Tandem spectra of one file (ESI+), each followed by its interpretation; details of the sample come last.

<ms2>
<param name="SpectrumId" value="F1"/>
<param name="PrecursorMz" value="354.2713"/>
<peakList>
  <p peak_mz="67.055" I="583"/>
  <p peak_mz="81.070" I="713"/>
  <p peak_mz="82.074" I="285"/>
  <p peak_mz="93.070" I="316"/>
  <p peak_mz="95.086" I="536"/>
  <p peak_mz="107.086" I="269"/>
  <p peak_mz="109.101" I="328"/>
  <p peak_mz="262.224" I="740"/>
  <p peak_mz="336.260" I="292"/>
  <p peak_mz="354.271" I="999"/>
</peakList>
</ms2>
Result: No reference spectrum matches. No confident formula. Precursor loses H2O to 336.260. By mass alone: 109.101 C8H13+, 107.086 C8H11+, 95.086 C7H11+, 93.070 C7H9+, 81.070 C6H9+, 67.055 C5H7+. Energy setting: 27.5.

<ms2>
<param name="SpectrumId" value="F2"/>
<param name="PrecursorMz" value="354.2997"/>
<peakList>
  <p peak_mz="60.045" I="307" ann="C2H6NO+"/>
  <p peak_mz="69.071" I="147" ann="C5H9+"/>
  <p peak_mz="81.071" I="138" ann="C6H9+"/>
  <p peak_mz="83.086" I="130" ann="C6H11+"/>
  <p peak_mz="95.086" I="140" ann="C7H11+"/>
  <p peak_mz="109.101" I="103" ann="C8H13+"/>
  <p peak_mz="142.159" I="146" ann="C9H20N+"/>
  <p peak_mz="280.263" I="91" ann="C18H34NO+ (loss of C3H6O2)"/>
  <p peak_mz="312.289" I="225" ann="C19H38NO2+ (loss of C2H2O)"/>
  <p peak_mz="354.300" I="999" ann="C21H40NO3+ (precursor)"/>
</peakList>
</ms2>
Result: Ion C21H40NO3+, likely [M+H]+ of C21H39NO3; structure open. Class: Fatty Acyls. Energy setting: 27.5.
Candidates, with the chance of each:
methyl 10-acetamido-9-hydroxyoctadecanoate, CCCCCCCCC(NC(C)=O)C(O)CCCCCCCC(=O)OC as [M+H-H2O]+ 0.18
CCCCCCCCC1N=C(C)OC1CCCCCCCC(=O)OC as [M+H]+ 0.08
methyl 8-[(2S,3R)-1-acetyl-3-octylaziridin-2-yl]octanoate, CCCCCCCCC1C(CCCCCCCC(=O)OC)N1C(C)=O as [M+H]+ 0.07
CCCCCCCCC1OC(C)=NC1CCCCCCCC(=O)OC as [M+H]+ 0.06
something else 0.61

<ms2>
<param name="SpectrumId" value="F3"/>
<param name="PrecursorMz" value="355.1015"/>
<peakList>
  <p peak_mz="71.013" I="83" ann="C3H3O2+"/>
  <p peak_mz="73.029" I="90" ann="C3H5O2+"/>
  <p peak_mz="85.029" I="218" ann="C4H5O2+"/>
  <p peak_mz="101.024" I="29"/>
  <p peak_mz="105.034" I="999" ann="C7H5O+"/>
  <p peak_mz="113.023" I="130" ann="C5H5O3+"/>
  <p peak_mz="123.044" I="75" ann="C7H7O2+"/>
  <p peak_mz="130.065" I="96"/>
  <p peak_mz="179.069" I="122"/>
  <p peak_mz="355.100" I="221" ann="C16H19O9+ (precursor)"/>
</peakList>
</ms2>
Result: [M+H-H2O]+ of C16H20O10; a weak lead is O=C(OCC(O)COC1OC(C(=O)O)C(O)C(O)C1O)c1ccccc1 or something close to it. Class: Organooxygen compounds. Energy setting: 27.5.
Candidates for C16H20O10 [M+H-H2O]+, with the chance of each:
O=C(OCC(O)COC1OC(C(=O)O)C(O)C(O)C1O)c1ccccc1 0.61
O=C(OCC(CO)OC1OC(C(=O)O)C(O)C(O)C1O)c1ccccc1 (in silico) 0.04
something else 0.35

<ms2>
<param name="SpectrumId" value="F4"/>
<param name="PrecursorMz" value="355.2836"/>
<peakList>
  <p peak_mz="67.055" I="650" ann="C5H7+"/>
  <p peak_mz="69.071" I="392" ann="C5H9+"/>
  <p peak_mz="81.070" I="999" ann="C6H9+"/>
  <p peak_mz="95.086" I="912" ann="C7H11+"/>
  <p peak_mz="109.101" I="586" ann="C8H13+"/>
  <p peak_mz="121.101" I="397" ann="C9H13+"/>
  <p peak_mz="123.117" I="294" ann="C9H15+"/>
  <p peak_mz="245.226" I="549" ann="C18H29+ (loss of C3H10O4)"/>
  <p peak_mz="263.236" I="638" ann="C18H31O+ (loss of C3H8O3)"/>
  <p peak_mz="337.274" I="382" ann="C21H37O3+ (loss of H2O)"/>
</peakList>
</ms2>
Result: Ion C21H39O4+, likely [M+H]+ of C21H38O4; structure open. Energy setting: 27.5.

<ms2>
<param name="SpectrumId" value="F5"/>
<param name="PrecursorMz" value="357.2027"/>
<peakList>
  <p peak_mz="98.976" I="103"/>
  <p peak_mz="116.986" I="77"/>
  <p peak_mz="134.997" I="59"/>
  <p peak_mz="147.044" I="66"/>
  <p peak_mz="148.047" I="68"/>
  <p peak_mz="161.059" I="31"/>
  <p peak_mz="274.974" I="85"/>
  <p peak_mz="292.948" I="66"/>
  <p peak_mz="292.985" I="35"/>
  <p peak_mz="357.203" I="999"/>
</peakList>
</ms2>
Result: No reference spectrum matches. No confident formula. Energy setting: 27.5.

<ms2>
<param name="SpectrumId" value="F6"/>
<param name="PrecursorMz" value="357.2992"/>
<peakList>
  <p peak_mz="67.055" I="626" ann="C5H7+"/>
  <p peak_mz="69.071" I="999" ann="C5H9+"/>
  <p peak_mz="81.070" I="780" ann="C6H9+"/>
  <p peak_mz="83.086" I="820" ann="C6H11+"/>
  <p peak_mz="95.086" I="892" ann="C7H11+"/>
  <p peak_mz="97.101" I="560" ann="C7H13+"/>
  <p peak_mz="109.101" I="526" ann="C8H13+"/>
  <p peak_mz="121.101" I="941" ann="C9H13+"/>
  <p peak_mz="135.117" I="716" ann="C10H15+"/>
  <p peak_mz="265.252" I="576" ann="C18H33O+ (loss of C3H8O3)"/>
</peakList>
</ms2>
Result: Tentatively the lipid MG 18:1 (C21H40O4, [M+H]+). Energy setting: 27.5.

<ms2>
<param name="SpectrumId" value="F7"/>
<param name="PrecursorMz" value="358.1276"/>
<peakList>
  <p peak_mz="95.050" I="14"/>
  <p peak_mz="117.034" I="32"/>
  <p peak_mz="123.044" I="327" ann="C7H7O2+"/>
  <p peak_mz="145.028" I="382" ann="C9H5O2+"/>
  <p peak_mz="147.044" I="13"/>
  <p peak_mz="165.054" I="82" ann="C9H9O3+ (loss of C10H11NO3)"/>
  <p peak_mz="177.054" I="999" ann="C10H9O3+ (loss of C9H11NO3)"/>
  <p peak_mz="194.081" I="381" ann="C10H12NO3+ (loss of C9H8O3)"/>
  <p peak_mz="358.130" I="34" ann="C19H20NO6+ (precursor)"/>
</peakList>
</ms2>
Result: Tentatively COc1cc(C=CC(=O)NC(Cc2ccc(O)cc2)C(=O)O)ccc1O (C19H19NO6, [M+H]+). Energy setting: 27.5.
Candidates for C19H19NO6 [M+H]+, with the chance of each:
COc1cc(C=CC(=O)NC(Cc2ccc(O)cc2)C(=O)O)ccc1O 0.52
something else 0.48

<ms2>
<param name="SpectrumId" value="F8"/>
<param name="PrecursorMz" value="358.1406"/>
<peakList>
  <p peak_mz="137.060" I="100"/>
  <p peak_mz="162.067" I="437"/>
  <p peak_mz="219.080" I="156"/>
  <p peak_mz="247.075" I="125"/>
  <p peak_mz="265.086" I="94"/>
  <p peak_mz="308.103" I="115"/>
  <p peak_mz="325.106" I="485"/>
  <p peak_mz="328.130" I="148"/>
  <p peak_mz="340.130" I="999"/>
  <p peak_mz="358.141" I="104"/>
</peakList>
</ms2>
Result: Reads as calcium adduct ion (CaC14H26N2O6+). Energy setting: 27.5.

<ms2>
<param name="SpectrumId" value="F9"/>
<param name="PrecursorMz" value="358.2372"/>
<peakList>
  <p peak_mz="76.997" I="72"/>
  <p peak_mz="81.071" I="100" ann="C6H9+"/>
  <p peak_mz="121.065" I="82" ann="C8H9O+"/>
  <p peak_mz="149.096" I="79" ann="C10H13O+"/>
  <p peak_mz="221.211" I="79"/>
  <p peak_mz="269.190" I="159" ann="C19H25O+ (loss of C3H7NO2)"/>
  <p peak_mz="271.206" I="999" ann="C19H27O+ (loss of C3H5NO2)"/>
  <p peak_mz="315.196" I="866" ann="C20H27O3+ (loss of C2H5N)"/>
  <p peak_mz="338.351" I="74"/>
  <p peak_mz="358.236" I="819" ann="C22H32NO3+ (precursor)"/>
</peakList>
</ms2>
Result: Best ion formula, uncertain: C22H32NO3+. Energy setting: 27.5.

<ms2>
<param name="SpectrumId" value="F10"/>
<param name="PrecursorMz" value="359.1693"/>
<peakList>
  <p peak_mz="85.029" I="81" ann="C4H5O2+"/>
  <p peak_mz="86.097" I="92"/>
  <p peak_mz="107.086" I="97" ann="C8H11+"/>
  <p peak_mz="131.049" I="53" ann="C9H7O+"/>
  <p peak_mz="133.101" I="77" ann="C10H13+"/>
  <p peak_mz="135.117" I="252" ann="C10H15+"/>
  <p peak_mz="161.096" I="95" ann="C11H13O+ (loss of C6H14O7)"/>
  <p peak_mz="179.106" I="416" ann="C11H15O2+ (loss of C6H12O6)"/>
  <p peak_mz="197.117" I="999" ann="C11H17O3+ (loss of C6H10O5)"/>
  <p peak_mz="359.170" I="36" ann="C17H27O8+ (precursor)"/>
</peakList>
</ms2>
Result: [M+H]+ of C17H26O8; a weak lead is CC1(C)CC(OC2OC(CO)C(O)C(O)C2O)CC2(C)OC(=O)C=C12 or something close to it. Class: Organooxygen compounds. Energy setting: 27.5.
Candidates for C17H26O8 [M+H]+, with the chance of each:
CC1(C)CC(OC2OC(CO)C(O)C(O)C2O)CC2(C)OC(=O)C=C12 0.61
something else 0.39

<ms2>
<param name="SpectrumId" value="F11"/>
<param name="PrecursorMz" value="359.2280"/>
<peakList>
  <p peak_mz="69.070" I="30"/>
  <p peak_mz="86.097" I="999" ann="C5H12N+"/>
  <p peak_mz="87.056" I="31"/>
  <p peak_mz="133.061" I="175" ann="C4H9N2O3+"/>
  <p peak_mz="199.180" I="107" ann="C11H23N2O+ (loss of C5H8N2O4)"/>
  <p peak_mz="227.175" I="180" ann="C12H23N2O2+ (loss of C4H8N2O3)"/>
  <p peak_mz="246.145" I="46" ann="C10H20N3O4+ (loss of C6H11NO)"/>
  <p peak_mz="282.123" I="43"/>
  <p peak_mz="300.134" I="26"/>
  <p peak_mz="359.228" I="61" ann="C16H31N4O5+ (precursor)"/>
</peakList>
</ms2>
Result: [M+H]+ of C16H30N4O5; a weak lead is Ile-Leu-Asn, CCC(C)C(N)C(=O)NC(CC(C)C)C(=O)NC(CC(N)=O)C(=O)O or something close to it. Class: Polypeptides. Energy setting: 27.5.
Candidates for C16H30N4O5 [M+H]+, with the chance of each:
Ile-Leu-Asn, CCC(C)C(N)C(=O)NC(CC(C)C)C(=O)NC(CC(N)=O)C(=O)O 0.11
Leu-Leu-Asn, CC(C)CC(N)C(=O)NC(CC(C)C)C(=O)NC(CC(N)=O)C(=O)O 0.06
Leu-Ile-Asn, CCC(C)C(NC(=O)C(N)CC(C)C)C(=O)NC(CC(N)=O)C(=O)O 0.05
Ile-Ile-Asn, CCC(C)C(N)C(=O)NC(C(=O)NC(CC(N)=O)C(=O)O)C(C)CC 0.05
something else 0.73

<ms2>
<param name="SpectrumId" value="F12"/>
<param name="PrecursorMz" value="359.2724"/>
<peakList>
  <p peak_mz="57.071" I="351" ann="C4H9+"/>
  <p peak_mz="69.071" I="170" ann="C5H9+"/>
  <p peak_mz="71.086" I="172" ann="C5H11+"/>
  <p peak_mz="72.045" I="369" ann="C3H6NO+"/>
  <p peak_mz="78.038" I="167" ann="C2H8NS+"/>
  <p peak_mz="81.071" I="183" ann="C6H9+"/>
  <p peak_mz="102.037" I="456" ann="C4H8NS+"/>
  <p peak_mz="149.074" I="999" ann="C5H13N2OS+"/>
  <p peak_mz="282.245" I="296"/>
  <p peak_mz="359.273" I="971" ann="C19H39N2O2S+ (precursor)"/>
</peakList>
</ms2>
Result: Ion C19H39N2O2S+, likely [M+H]+ of C19H38N2O2S; structure open. Energy setting: 27.5.
Candidates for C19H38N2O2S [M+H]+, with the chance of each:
CCCCCCCCCCCCCC(=O)NCCC(=O)NCCS (in silico) 0.20
something else 0.80

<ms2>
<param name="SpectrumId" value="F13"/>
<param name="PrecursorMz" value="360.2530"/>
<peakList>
  <p peak_mz="84.081" I="187" ann="C5H10N+"/>
  <p peak_mz="87.045" I="104" ann="C4H7O2+"/>
  <p peak_mz="112.076" I="368" ann="C6H10NO+"/>
  <p peak_mz="114.092" I="345" ann="C6H12NO+"/>
  <p peak_mz="130.086" I="774" ann="C6H12NO2+"/>
  <p peak_mz="271.206" I="86" ann="C19H27O+ (loss of C3H7NO2)"/>
  <p peak_mz="306.278" I="74"/>
  <p peak_mz="324.290" I="79"/>
  <p peak_mz="342.300" I="999"/>
  <p peak_mz="360.253" I="585" ann="C22H34NO3+ (precursor)"/>
</peakList>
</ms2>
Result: Best ion formula, uncertain: C22H34NO3+. Energy setting: 27.5.

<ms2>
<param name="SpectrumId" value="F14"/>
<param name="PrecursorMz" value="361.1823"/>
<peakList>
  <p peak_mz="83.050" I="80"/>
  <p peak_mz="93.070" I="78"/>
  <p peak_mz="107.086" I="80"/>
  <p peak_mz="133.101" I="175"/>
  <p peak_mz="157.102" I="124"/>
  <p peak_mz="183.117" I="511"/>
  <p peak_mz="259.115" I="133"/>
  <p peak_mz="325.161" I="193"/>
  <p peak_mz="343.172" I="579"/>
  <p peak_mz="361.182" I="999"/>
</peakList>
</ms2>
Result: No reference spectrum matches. Formula candidates: C15H30NaO8+, score 0.68; C21H29O3S+, score 0.32. The first would be C15H30O8 as [M+Na]+. If C15H30NaO8+: fragments: 343.172 C15H28NaO7+, 259.115 C10H20NaO6+, 183.117 C14H15+, 157.102 C12H13+, 133.101 C10H13+, 107.086 C8H11+, 93.070 C7H9+, 83.050 C5H7O+. Precursor loses H2O to 343.172, 2 H2O to 325.161. Energy setting: 27.5.

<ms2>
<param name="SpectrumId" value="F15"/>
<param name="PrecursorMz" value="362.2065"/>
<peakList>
  <p peak_mz="60.082" I="581" ann="C3H10N+"/>
  <p peak_mz="83.050" I="477" ann="C5H7O+"/>
  <p peak_mz="130.065" I="149" ann="C9H8N+"/>
  <p peak_mz="132.045" I="104" ann="C8H6NO+"/>
  <p peak_mz="157.076" I="244" ann="C10H9N2+"/>
  <p peak_mz="158.060" I="260" ann="C10H8NO+"/>
  <p peak_mz="175.086" I="525" ann="C10H11N2O+ (loss of C9H17NO3)"/>
  <p peak_mz="203.082" I="142" ann="C11H11N2O2+ (loss of C8H17NO2)"/>
  <p peak_mz="303.133" I="355" ann="C16H19N2O4+ (loss of C3H9N)"/>
  <p peak_mz="362.205" I="999" ann="C19H28N3O4+ (precursor)"/>
</peakList>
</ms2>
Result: Best ion formula, uncertain: C19H28N3O4+. Energy setting: 27.5.

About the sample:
Species named by the depositors: Oryza sativa
Instrument: Q Exactive
Dataset: Reference metabolome of Oryza sativa, several tissues, redundant spectra removed
